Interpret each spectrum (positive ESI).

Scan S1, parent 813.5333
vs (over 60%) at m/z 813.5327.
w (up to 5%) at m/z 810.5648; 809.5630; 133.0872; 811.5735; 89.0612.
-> Composition C42H78NaO13+; not identified further. Another ion of the same compound would help confirm this. Retention 7.7 min.

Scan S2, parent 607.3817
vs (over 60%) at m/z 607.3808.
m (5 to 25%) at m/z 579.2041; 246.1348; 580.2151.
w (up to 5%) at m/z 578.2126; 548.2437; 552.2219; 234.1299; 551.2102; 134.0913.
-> Tentative composition C32H56NaO9+. Another ion of the same compound would help confirm this. Retention 7.8 min.

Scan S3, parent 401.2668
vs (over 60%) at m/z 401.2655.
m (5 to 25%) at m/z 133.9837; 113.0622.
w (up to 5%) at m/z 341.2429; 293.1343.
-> Tentative composition C23H38NaO4+. This scan alone may not settle the call. Retention 7.8 min.

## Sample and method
Sample origin: Homo sapiens
MS platform: maXis
Preparation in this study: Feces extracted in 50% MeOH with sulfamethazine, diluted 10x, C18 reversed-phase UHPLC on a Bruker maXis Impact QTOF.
Method: C18 RP-UHPLC, Bruker maXis Impact
Material: feces
Extract: 50% methanol
Clinical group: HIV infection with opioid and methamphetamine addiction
Treatment: with buffer
Study: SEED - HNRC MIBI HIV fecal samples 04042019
